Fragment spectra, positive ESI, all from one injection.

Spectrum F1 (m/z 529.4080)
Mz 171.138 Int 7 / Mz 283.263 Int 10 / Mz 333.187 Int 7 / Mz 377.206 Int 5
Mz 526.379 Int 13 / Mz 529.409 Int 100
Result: Ion C28H58NaO7+, likely [M+Na]+ of C28H58O7; structure open. This ion alone may not settle the call. Eluted at 10.2 min.
Peak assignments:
  m/z 171.138 C10H19O2+
  m/z 283.263 C18H35O2+
  m/z 333.187 C14H30NaO7+ (loss of C14H28)
  m/z 529.409 C28H58NaO7+ (precursor)

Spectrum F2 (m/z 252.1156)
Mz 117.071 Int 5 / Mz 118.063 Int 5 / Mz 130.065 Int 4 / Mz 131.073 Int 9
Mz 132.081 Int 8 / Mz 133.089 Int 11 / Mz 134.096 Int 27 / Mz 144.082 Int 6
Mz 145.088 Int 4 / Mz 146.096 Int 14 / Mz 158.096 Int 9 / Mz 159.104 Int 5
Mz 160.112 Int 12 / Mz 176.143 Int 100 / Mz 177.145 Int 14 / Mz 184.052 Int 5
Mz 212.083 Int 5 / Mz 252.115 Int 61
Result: Candidate ion formulas, none certain: C12H18N3OS+ 0.26. Eluted at 14.2 min.

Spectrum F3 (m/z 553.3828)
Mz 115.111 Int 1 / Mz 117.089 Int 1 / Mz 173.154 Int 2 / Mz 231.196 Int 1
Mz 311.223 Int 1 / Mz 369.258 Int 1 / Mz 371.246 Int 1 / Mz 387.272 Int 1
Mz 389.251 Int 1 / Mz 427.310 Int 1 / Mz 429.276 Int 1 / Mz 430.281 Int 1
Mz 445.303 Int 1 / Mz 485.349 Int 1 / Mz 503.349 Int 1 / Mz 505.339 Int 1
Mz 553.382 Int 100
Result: Candidate ion formulas, none certain: C30H53N2O7+ 0.11. Eluted at 10.9 min.

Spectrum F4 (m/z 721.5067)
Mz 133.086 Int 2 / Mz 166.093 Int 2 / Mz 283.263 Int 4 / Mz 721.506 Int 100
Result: Ion C36H74NaO12+, likely [M+Na]+ of C36H74O12; structure open. Likely class: Organooxygen compounds. This ion alone may not settle the call. Eluted at 9.4 min.
Peak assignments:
  m/z 133.086 C6H13O3+
  m/z 283.263 C18H35O2+
  m/z 721.506 C36H74NaO12+ (precursor)

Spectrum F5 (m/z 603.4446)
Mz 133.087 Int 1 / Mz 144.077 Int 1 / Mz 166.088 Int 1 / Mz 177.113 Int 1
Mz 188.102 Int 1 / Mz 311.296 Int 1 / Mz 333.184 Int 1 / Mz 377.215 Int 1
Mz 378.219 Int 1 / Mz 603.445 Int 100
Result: Ion C31H64NaO9+, likely [M+Na]+ of C31H64O9; structure open. A better scan would help confirm this. Eluted at 10.0 min.
Peak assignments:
  m/z 311.296 C20H39O2+
  m/z 377.215 C16H34NaO8+
  m/z 603.445 C31H64NaO9+ (precursor)
Chance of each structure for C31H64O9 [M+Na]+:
  0.20 CCCCCCCCCCCCCCCOCCOCCOCCOCCOCCOCCOCCOCCO
  0.12 CCCCCCCCCCCCCOCCOCCOCCOCCOCCOCCOCCOCCOCC
  0.03 CCCCCCCCCCCCOCC(C)OCC(C)OCC(C)OCCOCCOCCOCCOCCO
  0.65 none of these

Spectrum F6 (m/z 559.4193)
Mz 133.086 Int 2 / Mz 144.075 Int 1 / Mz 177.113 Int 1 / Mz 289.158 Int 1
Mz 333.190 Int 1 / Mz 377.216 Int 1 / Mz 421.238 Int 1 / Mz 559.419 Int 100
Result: Ion C29H60NaO8+, likely [M+Na]+ of C29H60O8; structure open. Eluted at 10.1 min.
Peak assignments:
  m/z 333.190 C14H30NaO7+
  m/z 377.216 C16H34NaO8+ (loss of C13H26)
  m/z 559.419 C29H60NaO8+ (precursor)
Chance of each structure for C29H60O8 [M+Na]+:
  0.36 CCCCCCCCCCCCCOCCOCCOCCOCCOCCOCCOCCOCC
  0.15 CCCCCCCCCCCCCCCOCCOCCOCCOCCOCCOCCOCCO
  0.04 CCCCCCCCCCCCOCCOCCOCCOCCOCCCCCOCCOCCO
  0.45 none of these

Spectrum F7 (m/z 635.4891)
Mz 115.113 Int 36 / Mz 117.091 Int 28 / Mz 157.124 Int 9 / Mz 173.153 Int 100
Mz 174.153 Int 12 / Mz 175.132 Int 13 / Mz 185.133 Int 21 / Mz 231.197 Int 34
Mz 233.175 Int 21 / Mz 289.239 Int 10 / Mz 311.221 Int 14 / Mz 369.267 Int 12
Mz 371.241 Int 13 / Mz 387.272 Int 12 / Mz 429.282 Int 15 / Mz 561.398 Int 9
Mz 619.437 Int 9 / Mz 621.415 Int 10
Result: Candidate ion formulas, none certain: C38H67O7+ 0.62. The first would be C38H66O7 as [M+H]+. Under C38H67O7+: fragment formulas: 429.282 C23H41O7+, 387.272 C21H39O6+, 371.241 C20H35O6+, 369.267 C21H37O5+, 311.221 C18H31O4+, 289.239 C16H33O4+, 233.175 C12H25O4+, 231.197 C13H27O3+, 185.133 C14H17+, 175.132 C9H19O3+, 173.153 C10H21O2+, 157.124 C9H17O2+, 117.091 C6H13O2+, 115.113 C7H15O+. Eluted at 11.6 min.

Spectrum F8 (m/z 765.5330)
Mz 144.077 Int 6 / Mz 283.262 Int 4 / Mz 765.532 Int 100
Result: Ion C38H78NaO13+, likely [M+Na]+ of C38H78O13; structure open. This ion alone may not settle the call. Eluted at 9.4 min.
Peak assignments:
  m/z 283.262 C18H35O2+
  m/z 765.532 C38H78NaO13+ (precursor)

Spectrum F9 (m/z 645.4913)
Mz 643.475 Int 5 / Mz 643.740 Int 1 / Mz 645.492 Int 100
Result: Ion formula probably C34H70NaO9+. This ion alone may not settle the call. Eluted at 11.3 min.

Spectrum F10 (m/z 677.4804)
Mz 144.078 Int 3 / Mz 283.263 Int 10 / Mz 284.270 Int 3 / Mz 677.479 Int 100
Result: Ion C34H70NaO11+, likely [M+Na]+ of C34H70O11; structure open. This ion alone may not settle the call. Eluted at 9.5 min.
Peak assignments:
  m/z 283.263 C18H35O2+
  m/z 677.479 C34H70NaO11+ (precursor)

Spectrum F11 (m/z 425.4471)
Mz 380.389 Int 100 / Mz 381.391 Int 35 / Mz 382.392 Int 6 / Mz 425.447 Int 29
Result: [M+H]+ of C27H56N2O; a weak lead is N-[3-(dimethylamino)propyl]docosanamide, CCCCCCCCCCCCCCCCCCCCCC(=O)NCCCN(C)C or something close to it. Eluted at 10.3 min.
Peak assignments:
  m/z 380.389 C25H50NO+ (loss of C2H7N)
  m/z 425.447 C27H57N2O+ (precursor)
Chance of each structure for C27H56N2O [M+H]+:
  0.62 N-[3-(dimethylamino)propyl]docosanamide, CCCCCCCCCCCCCCCCCCCCCC(=O)NCCCN(C)C
  0.38 none of these

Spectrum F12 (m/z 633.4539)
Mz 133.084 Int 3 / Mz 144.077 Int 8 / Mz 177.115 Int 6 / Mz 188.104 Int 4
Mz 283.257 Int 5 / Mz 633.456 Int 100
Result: Ion C32H66NaO10+, likely [M+Na]+ of C32H66O10; structure open. This ion alone may not settle the call. Eluted at 9.6 min.
Peak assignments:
  m/z 133.084 C6H13O3+
  m/z 633.456 C32H66NaO10+ (precursor)

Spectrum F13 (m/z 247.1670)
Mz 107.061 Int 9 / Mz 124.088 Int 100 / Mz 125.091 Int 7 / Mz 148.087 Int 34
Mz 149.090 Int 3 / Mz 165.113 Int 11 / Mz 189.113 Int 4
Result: Ion formula probably C12H19N6+. Eluted at 14.2 min.
Peak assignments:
  m/z 107.061 C6H7N2+ (loss of C6H12N4)
  m/z 124.088 C6H10N3+ (loss of C6H9N3)
  m/z 148.087 C8H10N3+ (loss of C4H9N3)
  m/z 165.113 C8H13N4+ (loss of C4H6N2)
  m/z 189.113 C10H13N4+ (loss of C2H6N2)

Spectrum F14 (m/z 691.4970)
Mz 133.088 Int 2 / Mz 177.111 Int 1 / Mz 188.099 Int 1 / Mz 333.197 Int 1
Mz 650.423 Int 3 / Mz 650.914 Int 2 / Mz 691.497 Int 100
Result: Ion formula probably C35H72NaO11+. A better scan would help confirm this. Eluted at 9.9 min.

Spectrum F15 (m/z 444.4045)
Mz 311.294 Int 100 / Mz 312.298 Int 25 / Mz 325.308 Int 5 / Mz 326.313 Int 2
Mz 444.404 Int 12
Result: Ion formula probably C26H54NO4+. Eluted at 9.3 min.
Peak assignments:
  m/z 311.294 C20H39O2+ (loss of C6H15NO2)
  m/z 325.308 C21H41O2+ (loss of C5H13NO2)
  m/z 444.404 C26H54NO4+ (precursor)
Chance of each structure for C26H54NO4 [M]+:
  0.11 CCCCCCCCCCCCCCCCCC(=O)OCC[N+](C)(C)CCOCCO (in silico)
  0.89 none of these

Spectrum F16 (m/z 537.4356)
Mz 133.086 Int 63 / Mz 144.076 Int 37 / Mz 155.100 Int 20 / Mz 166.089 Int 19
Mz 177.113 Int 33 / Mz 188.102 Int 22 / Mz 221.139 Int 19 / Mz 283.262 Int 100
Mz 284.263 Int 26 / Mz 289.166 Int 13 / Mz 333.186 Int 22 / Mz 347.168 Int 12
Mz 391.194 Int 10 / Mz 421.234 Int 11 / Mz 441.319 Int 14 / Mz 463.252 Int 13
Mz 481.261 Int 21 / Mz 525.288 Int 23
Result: Ion C29H61O8+, likely [M+H]+ of C29H60O8; structure open. Eluted at 10.1 min.
Peak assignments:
  m/z 283.262 C18H35O2+
  m/z 289.166 C14H25O6+
Chance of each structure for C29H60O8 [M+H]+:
  0.44 CCCCCCCCCCCCCCCOCCOCCOCCOCCOCCOCCOCCO
  0.04 CCCCCCCCCCCCCOCC(C)OCC(C)OCCOCCOCCOCCOCCO
  0.52 none of these

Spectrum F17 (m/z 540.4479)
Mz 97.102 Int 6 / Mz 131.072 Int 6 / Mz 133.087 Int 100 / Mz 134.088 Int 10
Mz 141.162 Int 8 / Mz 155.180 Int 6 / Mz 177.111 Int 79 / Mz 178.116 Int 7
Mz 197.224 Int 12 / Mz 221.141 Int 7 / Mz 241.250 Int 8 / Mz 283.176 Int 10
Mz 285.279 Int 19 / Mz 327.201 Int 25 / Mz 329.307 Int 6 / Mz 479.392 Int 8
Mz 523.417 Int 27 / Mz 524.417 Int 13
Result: Ion C28H62NO8+, likely [M+NH4]+ of C28H58O8; structure open. A better scan would help confirm this. Eluted at 9.6 min.
Peak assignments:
  m/z 97.102 C7H13+
  m/z 131.072 C6H11O3+
  m/z 141.162 C10H21+
  m/z 155.180 C11H23+
  m/z 197.224 C14H29+
  m/z 241.250 C16H33O+
  m/z 283.176 C12H27O7+
  m/z 285.279 C18H37O2+
  m/z 327.201 C14H31O8+
  m/z 479.392 C26H55O7+ (loss of C2H7NO)
  m/z 523.417 C28H59O8+ (loss of NH3)
  m/z 524.417 C27H58NO8+ (loss of CH4)
Chance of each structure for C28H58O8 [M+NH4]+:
  0.36 CCCCCCCCCCCCCCOCCOCCOCCOCCOCCOCCOCCO
  0.64 none of these

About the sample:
Source given for the study: Homo sapiens
Mass spectrometer: maXis
Sample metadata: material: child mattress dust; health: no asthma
Study: Mattress Dust
